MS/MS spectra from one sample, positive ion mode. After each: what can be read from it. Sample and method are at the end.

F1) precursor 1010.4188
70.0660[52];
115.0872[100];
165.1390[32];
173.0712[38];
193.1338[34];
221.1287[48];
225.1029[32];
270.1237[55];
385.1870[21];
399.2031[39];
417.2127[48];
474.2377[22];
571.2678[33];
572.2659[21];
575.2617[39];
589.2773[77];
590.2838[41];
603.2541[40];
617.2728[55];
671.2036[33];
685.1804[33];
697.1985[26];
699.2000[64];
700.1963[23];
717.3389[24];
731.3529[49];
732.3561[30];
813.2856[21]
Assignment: Fragments with one fitting formula: 165.1390 C10H17N2+, 115.0872 C5H11N2O+, 70.0660 C4H8N+. Often a marker: 70.0660 (proline immonium); isomers are possible. No formula scored well. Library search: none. Observed at 873 s.

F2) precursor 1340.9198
95.0497[26] [C6H7O+];
95.0861[22] [C7H11+];
97.0655[35] [C6H9O+];
105.0706[22] [C8H9+];
107.0861[38] [C8H11+];
119.0858[21] [C9H11+];
123.0807[57] [C8H11O+];
125.0965[34] [C8H13O+];
133.1014[32] [C10H13+];
135.1168[30] [C10H15+];
145.1017[24] [C11H13+];
147.1170[33] [C11H15+];
149.1326[32] [C11H17+];
155.1068[56] [C9H15O2+];
159.1171[24] [C12H15+];
161.1329[23] [C12H17+];
163.1116[23] [C11H15O+];
165.1276[29] [C11H17O+];
175.1484[25] [C13H19+];
183.1380[55] [C11H19O2+];
191.1430[33] [C13H19O+];
223.1694[100] [C14H23O2+];
227.1793[25];
245.1905[28] [C17H25O+];
263.2009[83] [C17H27O2+];
267.2316[30];
289.2157[21];
373.2742[24] [C24H37O3+]
Assignment: C73H130NO20+; most likely C73H126O20 as [M+NH4]+. No structure assigned. Observed at 874 s.

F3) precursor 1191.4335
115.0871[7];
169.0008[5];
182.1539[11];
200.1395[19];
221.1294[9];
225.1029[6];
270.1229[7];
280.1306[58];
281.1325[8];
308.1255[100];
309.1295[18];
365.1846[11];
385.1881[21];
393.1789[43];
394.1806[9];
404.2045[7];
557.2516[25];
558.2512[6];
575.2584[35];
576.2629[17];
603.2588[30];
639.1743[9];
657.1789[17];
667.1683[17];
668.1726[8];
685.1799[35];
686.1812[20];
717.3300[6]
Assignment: Fragments with one fitting formula: 115.0871 C5H11N2O+. No formula scored well. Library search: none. Observed at 874 s.

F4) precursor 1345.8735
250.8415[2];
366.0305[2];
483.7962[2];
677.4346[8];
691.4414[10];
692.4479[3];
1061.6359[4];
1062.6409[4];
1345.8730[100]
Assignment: C73H126NaO20+; most likely C73H126O20 as [M+Na]+. No structure assigned. Observed at 874 s.

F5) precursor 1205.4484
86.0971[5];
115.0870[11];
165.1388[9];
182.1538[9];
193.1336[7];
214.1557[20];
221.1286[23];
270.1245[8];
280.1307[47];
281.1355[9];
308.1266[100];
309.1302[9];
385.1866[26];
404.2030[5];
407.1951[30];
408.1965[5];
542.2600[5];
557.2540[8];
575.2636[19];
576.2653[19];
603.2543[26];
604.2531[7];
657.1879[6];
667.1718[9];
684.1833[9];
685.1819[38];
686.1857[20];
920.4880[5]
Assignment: Fragments with one fitting formula: 165.1388 C10H17N2+, 115.0870 C5H11N2O+, 86.0971 C5H12N+. No formula scored well. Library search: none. Observed at 875 s.

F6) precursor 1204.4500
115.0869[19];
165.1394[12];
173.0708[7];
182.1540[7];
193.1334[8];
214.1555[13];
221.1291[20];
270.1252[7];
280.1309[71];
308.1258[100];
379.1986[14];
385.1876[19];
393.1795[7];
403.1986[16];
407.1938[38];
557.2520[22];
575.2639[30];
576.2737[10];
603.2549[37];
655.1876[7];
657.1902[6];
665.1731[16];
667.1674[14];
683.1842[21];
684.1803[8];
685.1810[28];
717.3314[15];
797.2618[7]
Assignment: Fragments with one fitting formula: 165.1394 C10H17N2+, 115.0869 C5H11N2O+. No formula scored well. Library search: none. Observed at 875 s.

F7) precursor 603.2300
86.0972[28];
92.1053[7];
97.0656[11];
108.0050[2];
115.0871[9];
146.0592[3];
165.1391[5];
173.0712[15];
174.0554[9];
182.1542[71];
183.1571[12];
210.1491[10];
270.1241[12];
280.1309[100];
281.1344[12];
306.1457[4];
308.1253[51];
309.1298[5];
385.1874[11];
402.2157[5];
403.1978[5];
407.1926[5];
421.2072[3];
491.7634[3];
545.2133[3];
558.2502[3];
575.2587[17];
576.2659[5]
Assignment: Fragments with one fitting formula: 115.0871 C5H11N2O+, 97.0656 C6H9O+, 86.0972 C5H12N+. Often a marker: 86.0972 (leucine or isoleucine immonium); isomers are possible. No formula scored well. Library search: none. Observed at 875 s.

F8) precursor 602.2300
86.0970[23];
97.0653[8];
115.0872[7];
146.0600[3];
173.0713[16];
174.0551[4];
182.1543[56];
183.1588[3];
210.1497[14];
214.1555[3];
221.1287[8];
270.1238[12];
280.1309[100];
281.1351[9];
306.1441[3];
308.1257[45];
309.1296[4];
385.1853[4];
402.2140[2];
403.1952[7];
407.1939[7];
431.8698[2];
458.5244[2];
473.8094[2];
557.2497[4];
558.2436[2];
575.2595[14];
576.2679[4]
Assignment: Fragments with one fitting formula: 115.0872 C5H11N2O+, 97.0653 C6H9O+, 86.0970 C5H12N+. Often a marker: 86.0970 (leucine or isoleucine immonium); isomers are possible. Ranked ion formulas (unconfirmed): C24H36N5O13+ (score 0.13, explains 90%). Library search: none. Observed at 876 s.

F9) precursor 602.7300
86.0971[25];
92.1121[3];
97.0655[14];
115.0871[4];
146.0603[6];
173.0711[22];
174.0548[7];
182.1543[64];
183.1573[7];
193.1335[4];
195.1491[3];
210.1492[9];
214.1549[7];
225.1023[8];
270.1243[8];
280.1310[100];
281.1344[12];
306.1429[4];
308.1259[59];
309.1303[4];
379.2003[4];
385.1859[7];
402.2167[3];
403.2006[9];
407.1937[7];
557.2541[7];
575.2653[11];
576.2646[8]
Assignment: Fragments with one fitting formula: 97.0655 C6H9O+, 86.0971 C5H12N+. Often a marker: 86.0971 (leucine or isoleucine immonium); isomers are possible. No formula scored well. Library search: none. Observed at 877 s.

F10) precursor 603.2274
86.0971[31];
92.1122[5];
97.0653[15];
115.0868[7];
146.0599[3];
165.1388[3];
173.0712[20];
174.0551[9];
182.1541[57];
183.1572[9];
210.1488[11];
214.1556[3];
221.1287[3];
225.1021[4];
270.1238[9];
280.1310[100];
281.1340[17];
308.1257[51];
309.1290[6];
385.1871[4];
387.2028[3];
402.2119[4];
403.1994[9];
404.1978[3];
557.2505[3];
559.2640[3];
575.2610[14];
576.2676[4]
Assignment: Fragments with one fitting formula: 115.0868 C5H11N2O+, 97.0653 C6H9O+, 86.0971 C5H12N+. Often a marker: 86.0971 (leucine or isoleucine immonium); isomers are possible. No formula scored well. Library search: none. Observed at 877 s.

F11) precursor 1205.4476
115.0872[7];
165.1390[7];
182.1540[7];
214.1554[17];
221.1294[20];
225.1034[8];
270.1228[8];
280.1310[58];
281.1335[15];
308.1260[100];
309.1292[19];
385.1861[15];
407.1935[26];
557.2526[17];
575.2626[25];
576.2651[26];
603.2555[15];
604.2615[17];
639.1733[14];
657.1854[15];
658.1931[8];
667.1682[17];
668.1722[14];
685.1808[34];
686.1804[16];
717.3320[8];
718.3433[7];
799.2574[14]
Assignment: Fragments with one fitting formula: 165.1390 C10H17N2+, 115.0872 C5H11N2O+. No formula scored well. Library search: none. Observed at 879 s.

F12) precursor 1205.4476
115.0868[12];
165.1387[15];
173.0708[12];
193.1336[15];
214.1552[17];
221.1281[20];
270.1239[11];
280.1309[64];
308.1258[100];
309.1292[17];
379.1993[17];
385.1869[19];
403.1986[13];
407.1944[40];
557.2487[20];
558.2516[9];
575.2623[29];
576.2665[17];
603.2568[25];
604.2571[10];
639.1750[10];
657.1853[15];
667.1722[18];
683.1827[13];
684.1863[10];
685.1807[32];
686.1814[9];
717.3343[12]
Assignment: Fragments with one fitting formula: 165.1387 C10H17N2+, 115.0868 C5H11N2O+. No formula scored well. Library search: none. Observed at 880 s.

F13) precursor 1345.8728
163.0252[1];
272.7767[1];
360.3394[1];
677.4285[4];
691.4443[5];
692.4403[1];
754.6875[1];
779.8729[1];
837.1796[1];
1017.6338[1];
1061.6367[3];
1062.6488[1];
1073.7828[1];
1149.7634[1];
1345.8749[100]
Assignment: C73H126NaO20+; most likely C73H126O20 as [M+Na]+. No structure assigned. Observed at 880 s.

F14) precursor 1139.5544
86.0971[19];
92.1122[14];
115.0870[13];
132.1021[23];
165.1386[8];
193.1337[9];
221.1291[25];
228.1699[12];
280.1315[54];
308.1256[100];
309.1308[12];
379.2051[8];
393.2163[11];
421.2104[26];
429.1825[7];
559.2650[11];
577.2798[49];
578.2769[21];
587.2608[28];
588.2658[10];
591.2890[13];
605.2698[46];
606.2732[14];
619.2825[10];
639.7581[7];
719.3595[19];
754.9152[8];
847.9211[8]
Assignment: Fragments with one fitting formula: 165.1386 C10H17N2+, 115.0870 C5H11N2O+, 86.0971 C5H12N+. Often a marker: 86.0971 (leucine or isoleucine immonium); isomers are possible. No formula scored well. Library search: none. Observed at 880 s.

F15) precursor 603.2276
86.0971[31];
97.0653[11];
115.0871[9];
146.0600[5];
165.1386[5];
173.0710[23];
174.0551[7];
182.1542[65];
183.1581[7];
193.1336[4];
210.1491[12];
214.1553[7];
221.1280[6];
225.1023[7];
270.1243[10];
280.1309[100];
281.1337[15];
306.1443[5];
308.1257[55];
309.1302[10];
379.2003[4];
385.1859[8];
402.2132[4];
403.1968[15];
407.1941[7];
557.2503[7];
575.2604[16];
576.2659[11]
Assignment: Fragments with one fitting formula: 115.0871 C5H11N2O+, 97.0653 C6H9O+, 86.0971 C5H12N+. Often a marker: 86.0971 (leucine or isoleucine immonium); isomers are possible. No formula scored well. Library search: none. Observed at 881 s.

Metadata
Organism: Theonella swinhoei
Acquired on: Q Exactive
Preparation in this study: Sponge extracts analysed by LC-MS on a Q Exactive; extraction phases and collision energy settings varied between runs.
Project: Theonella swinhoei (white chemotype)
